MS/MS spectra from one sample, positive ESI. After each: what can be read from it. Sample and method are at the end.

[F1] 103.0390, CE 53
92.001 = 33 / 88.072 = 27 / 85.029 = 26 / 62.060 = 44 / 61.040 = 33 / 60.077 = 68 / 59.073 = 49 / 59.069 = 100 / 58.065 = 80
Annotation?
Ion formula probably C4H7O3+. May be an in-source fragment. Observed at 9.3 min.

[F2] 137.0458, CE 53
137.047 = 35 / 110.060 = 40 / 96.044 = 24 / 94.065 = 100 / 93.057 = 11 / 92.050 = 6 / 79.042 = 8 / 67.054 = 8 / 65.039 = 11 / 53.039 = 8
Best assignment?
Small ions: 96.044 C5H6NO+, 92.050 C6H6N+, 67.054 C5H7+, 65.039 C5H5+. The spectrum may be mixed. Observed at 9.3 min.

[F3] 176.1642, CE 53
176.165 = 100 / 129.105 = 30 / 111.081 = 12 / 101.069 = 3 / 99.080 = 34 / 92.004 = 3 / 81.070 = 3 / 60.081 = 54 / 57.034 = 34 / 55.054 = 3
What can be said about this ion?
Ion formula probably C9H22NO2+. Confidence 0.79. Observed at 9.3 min.
Peak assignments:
55.054 C4H7+
57.034 C3H5O+
60.081 C3H10N+
81.070 C6H9+
99.080 C6H11O+
176.165 C9H22NO2+ (precursor)
Possible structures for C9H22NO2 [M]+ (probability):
9% CCC(O)CC(O)C[N+](C)(C)C (in silico)
7% 5,6-dihydroxyhexyl(trimethyl)azanium, C[N+](C)(C)CCCCC(O)CO
4% Muscaridine, CC(O)C(O)CCC[N+](C)(C)C
3% CCCC(O)C(O)C[N+](C)(C)C (in silico)
77% none of these

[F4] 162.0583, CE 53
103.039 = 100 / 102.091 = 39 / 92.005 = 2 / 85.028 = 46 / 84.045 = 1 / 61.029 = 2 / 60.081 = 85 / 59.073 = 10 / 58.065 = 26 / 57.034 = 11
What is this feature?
Ion formula probably C6H12NO2S+. The call may need more than this one scan. Confidence 0.80. The spectrum may be mixed. Observed at 9.4 min.
Peak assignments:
57.034 C3H5O+
58.065 C3H8N+
60.081 C3H10N+
85.028 C4H5O2+
102.091 C5H12NO+
Possible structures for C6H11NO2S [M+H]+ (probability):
21% 2-ethyl-1,3-thiazolidine-4-carboxylic acid, CCC1NC(C(=O)O)CS1
17% CC1(C)NC(C(=O)O)CS1
62% none of these

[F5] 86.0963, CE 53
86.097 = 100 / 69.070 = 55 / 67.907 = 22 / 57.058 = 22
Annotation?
Ion C5H12N+, likely [M+H]+ of C5H11N; structure open. Confidence 0.71. Observed at 9.4 min.
Peak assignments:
69.070 C5H9+
86.097 C5H12N+ (precursor)
Possible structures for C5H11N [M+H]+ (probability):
17% Piperidine, C1CCNCC1
4% pent-1-en-2-amine, C=C(N)CCC
79% none of these

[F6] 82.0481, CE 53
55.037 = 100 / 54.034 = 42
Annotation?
Ion formula C4H5N2+; adduct and structure open. What was isolated is the M+1 isotope of that ion. Observed at 9.4 min.

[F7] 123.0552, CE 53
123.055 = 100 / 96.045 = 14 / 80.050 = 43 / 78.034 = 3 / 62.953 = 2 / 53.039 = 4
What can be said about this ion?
[M+H]+ of C6H6N2O; probably Nicotinamide, NC(=O)c1cccnc1 or a near isomer. Confidence 0.72. Observed at 9.4 min.
Peak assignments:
53.039 C4H5+
78.034 C5H4N+
80.050 C5H6N+
96.045 C5H6NO+
123.055 C6H7N2O+ (precursor)
Possible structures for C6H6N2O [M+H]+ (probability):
46% Nicotinamide, NC(=O)c1cccnc1
54% none of these

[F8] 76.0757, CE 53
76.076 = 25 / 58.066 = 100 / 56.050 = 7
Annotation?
[M+H]+ of C3H9NO, probably N-Methylethanolamine, CNCCO. Confidence 0.74. Observed at 9.4 min.
Peak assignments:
58.066 C3H8N+
76.076 C3H10NO+ (precursor)
Possible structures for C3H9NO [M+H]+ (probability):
74% N-Methylethanolamine, CNCCO
4% Trimethylamine N-oxide, C[N+](C)(C)[O-]
22% none of these

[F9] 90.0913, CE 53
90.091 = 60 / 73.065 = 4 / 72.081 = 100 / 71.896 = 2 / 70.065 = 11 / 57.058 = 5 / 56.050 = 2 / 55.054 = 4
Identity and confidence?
[M+H]+ of C4H11NO, probably Dimethylethanolamine, CN(C)CCO. Likely class: Organonitrogen compounds. Confidence 0.77. Observed at 9.4 min.
Peak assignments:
72.081 C4H10N+
90.091 C4H12NO+ (precursor)
Possible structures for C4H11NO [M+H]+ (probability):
77% Dimethylethanolamine, CN(C)CCO
23% none of these

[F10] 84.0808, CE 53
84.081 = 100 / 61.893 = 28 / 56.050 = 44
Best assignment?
Ion C5H10N+, likely [M+H]+ of C5H9N; structure open. A better scan would help confirm this. Confidence 0.70. The spectrum may be mixed. Observed at 9.5 min.
Peak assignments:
56.050 C3H6N+
84.081 C5H10N+ (precursor)
Possible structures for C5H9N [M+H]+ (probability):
23% Pentanenitrile, CCCCC#N
4% 2-Methylbutyronitrile, CCC(C)C#N
73% none of these

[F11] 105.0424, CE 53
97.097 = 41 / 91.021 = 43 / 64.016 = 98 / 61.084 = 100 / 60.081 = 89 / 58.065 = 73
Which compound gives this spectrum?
Ion formula C4H6N2Na+; adduct and structure open. Another ion of the same compound would help confirm this. Observed at 9.5 min.

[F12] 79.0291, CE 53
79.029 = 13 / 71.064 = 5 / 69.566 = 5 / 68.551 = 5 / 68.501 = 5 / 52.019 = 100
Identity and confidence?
Ion C4H3N2+, likely [M+H]+ of C4H2N2; structure open. A better scan would help confirm this. Confidence 0.78. Observed at 9.5 min.
Peak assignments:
52.019 C3H2N+
79.029 C4H3N2+ (precursor)

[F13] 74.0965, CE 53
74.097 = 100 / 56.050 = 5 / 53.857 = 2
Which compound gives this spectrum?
Ion formula C4H12N+; adduct and structure open. A better scan would help confirm this. Observed at 9.5 min.

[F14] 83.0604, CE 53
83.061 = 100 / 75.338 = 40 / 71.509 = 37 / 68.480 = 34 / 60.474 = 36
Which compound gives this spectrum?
Ion formula C4H7N2+; adduct and structure open. A better scan would help confirm this. Some main peaks are unassigned, so the spectrum may be mixed. Observed at 9.5 min.

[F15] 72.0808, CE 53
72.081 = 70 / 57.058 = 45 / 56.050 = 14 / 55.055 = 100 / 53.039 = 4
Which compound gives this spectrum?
Ion C4H10N+, likely [M+H]+ of C4H9N; structure open. Confidence 0.91. Observed at 9.5 min.
Peak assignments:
55.055 C4H7+
56.050 C3H6N+
72.081 C4H10N+ (precursor)
Possible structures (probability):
24% Pyrrolidine, C1CCNC1 as [M+H]+
5% 1-amino-2-methylpropan-2-ol, CC(C)(O)CN as [M+H-H2O]+
71% none of these

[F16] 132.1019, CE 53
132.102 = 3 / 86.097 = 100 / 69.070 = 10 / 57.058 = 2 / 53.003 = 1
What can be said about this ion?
Ion C6H14NO2+, likely [M+H]+ of C6H13NO2; structure open. Confidence 0.77. Observed at 9.6 min.
Peak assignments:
69.070 C5H9+
86.097 C5H12N+
132.102 C6H14NO2+ (precursor)
Possible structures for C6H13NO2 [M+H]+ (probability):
30% Isoleucine, CCC(C)C(N)C(=O)O
10% Leucine, CC(C)CC(N)C(=O)O
60% none of these

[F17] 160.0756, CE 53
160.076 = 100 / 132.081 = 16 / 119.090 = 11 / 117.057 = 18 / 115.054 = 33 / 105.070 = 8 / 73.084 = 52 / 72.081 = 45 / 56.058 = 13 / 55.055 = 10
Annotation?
Ion C10H10NO+, likely [M+H]+ of C10H9NO; structure open. Observed at 9.6 min.

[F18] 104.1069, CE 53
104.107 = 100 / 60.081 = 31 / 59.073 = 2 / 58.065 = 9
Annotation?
Tentatively Choline, C[N+](C)(C)CCO (C5H14NO, [M]+). Confidence 0.66. Observed at 9.6 min.
Peak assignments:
58.065 C3H8N+
60.081 C3H10N+
104.107 C5H14NO+ (precursor)
Possible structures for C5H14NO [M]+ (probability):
66% Choline, C[N+](C)(C)CCO
34% none of these

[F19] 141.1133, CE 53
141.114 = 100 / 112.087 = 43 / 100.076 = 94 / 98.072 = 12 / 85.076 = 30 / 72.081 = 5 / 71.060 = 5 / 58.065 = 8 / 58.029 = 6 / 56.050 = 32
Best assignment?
Ion formula C6H13N4+; adduct and structure open. Confidence 0.99. Observed at 9.6 min.
Peak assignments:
56.050 C3H6N+
58.065 C3H8N+
71.060 C3H7N2+
72.081 C4H10N+
85.076 C4H9N2+
98.072 C4H8N3+
112.087 C5H10N3+
141.114 C6H13N4+ (precursor)

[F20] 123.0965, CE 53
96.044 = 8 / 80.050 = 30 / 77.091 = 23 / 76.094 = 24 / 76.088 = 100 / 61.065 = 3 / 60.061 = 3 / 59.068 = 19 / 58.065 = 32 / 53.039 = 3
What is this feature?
No confident match or formula. Observed at 9.6 min.

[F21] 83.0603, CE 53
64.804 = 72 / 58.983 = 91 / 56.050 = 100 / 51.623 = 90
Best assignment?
Ion formula C4H7N2+; adduct and structure open. A better scan would help confirm this. Some main peaks are unassigned, so the spectrum may be mixed. Observed at 9.6 min.

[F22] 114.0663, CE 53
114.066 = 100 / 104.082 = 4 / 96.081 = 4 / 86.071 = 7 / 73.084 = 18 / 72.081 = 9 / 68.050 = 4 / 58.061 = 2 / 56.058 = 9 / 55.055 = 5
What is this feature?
Ion formula C4H8N3O+; adduct and structure open. Observed at 9.6 min.

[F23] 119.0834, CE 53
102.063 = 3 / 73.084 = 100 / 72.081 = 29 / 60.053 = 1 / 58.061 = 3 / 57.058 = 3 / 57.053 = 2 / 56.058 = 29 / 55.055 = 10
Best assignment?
Small ions: 72.081 C4H10N+, 55.055 C4H7+. The spectrum may be mixed. Observed at 9.7 min.

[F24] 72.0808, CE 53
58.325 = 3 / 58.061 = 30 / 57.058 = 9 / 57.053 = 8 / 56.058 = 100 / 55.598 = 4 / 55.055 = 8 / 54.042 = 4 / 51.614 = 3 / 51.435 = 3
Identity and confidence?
Ion formula C4H10N+; adduct and structure open. May be an in-source fragment. Some main peaks are unassigned, so the spectrum may be mixed. Observed at 9.7 min.

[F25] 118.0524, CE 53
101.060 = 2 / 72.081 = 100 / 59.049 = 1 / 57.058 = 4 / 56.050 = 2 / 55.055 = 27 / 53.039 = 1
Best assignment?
Small ions: 55.055 C4H7+. The spectrum may be mixed. Observed at 9.7 min.

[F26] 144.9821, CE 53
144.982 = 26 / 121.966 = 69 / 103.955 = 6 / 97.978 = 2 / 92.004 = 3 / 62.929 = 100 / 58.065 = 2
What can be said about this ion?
Likely inorganic or metal-containing ion. Confidence 0.80. Observed at 9.8 min.

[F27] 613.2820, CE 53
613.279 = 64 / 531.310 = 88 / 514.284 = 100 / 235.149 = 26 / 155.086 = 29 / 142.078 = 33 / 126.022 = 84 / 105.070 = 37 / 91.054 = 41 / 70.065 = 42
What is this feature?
Tentative formulas, best first: C26H49N2O10S2+, score 0.54. Assuming C26H49N2O10S2+: peaks explained: 531.310 C26H47N2O7S+, 514.284 C26H44NO7S+, 235.149 C18H19+, 155.086 C12H11+, 126.022 C2H8NO3S+, 105.070 C8H9+, 91.054 C7H7+, 70.065 C4H8N+. Observed at 9.8 min.

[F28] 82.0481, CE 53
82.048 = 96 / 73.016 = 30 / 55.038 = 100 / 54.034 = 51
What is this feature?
Ion formula C4H5N2+; adduct and structure open. What was isolated is the M+1 isotope of that ion. Observed at 9.8 min.

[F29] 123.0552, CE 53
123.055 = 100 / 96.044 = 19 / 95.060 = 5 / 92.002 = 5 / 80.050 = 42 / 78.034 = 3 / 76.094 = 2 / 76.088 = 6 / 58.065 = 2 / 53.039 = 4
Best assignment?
[M+H]+ of C6H6N2O, probably Nicotinamide, NC(=O)c1cccnc1. Confidence 0.88. Observed at 9.8 min.
Peak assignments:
53.039 C4H5+
78.034 C5H4N+
80.050 C5H6N+
95.060 C5H7N2+
96.044 C5H6NO+
123.055 C6H7N2O+ (precursor)
Possible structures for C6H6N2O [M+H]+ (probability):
88% Nicotinamide, NC(=O)c1cccnc1
4% Isonicotinamide, NC(=O)c1ccncc1
8% none of these

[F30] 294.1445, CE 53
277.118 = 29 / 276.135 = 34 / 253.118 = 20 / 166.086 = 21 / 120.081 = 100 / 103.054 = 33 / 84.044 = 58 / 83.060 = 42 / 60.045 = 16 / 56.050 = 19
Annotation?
[M+H]+ of C14H19N3O4; a weak lead is Gln-Phe, NC(=O)CCC(N)C(=O)NC(Cc1ccccc1)C(=O)O or something close to it. Confidence 0.67. Observed at 9.8 min.
Peak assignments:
56.050 C3H6N+
60.045 C2H6NO+
83.060 C4H7N2+
84.044 C4H6NO+
103.054 C8H7+
120.081 C8H10N+
166.086 C9H12NO2+
253.118 C12H17N2O4+
276.135 C14H18N3O3+
277.118 C14H17N2O4+
Possible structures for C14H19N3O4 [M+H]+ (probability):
67% Gln-Phe, NC(=O)CCC(N)C(=O)NC(Cc1ccccc1)C(=O)O
33% none of these

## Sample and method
MS platform: Thermo Q Exactive Orbitrap
Run type: pooled QC
Sample: chromatography: HILIC; Merck SeQuant ZIC-HILIC (150 x 2.1 mm, 5 µm); material: Duodenum; treatment group: Quality Control
Data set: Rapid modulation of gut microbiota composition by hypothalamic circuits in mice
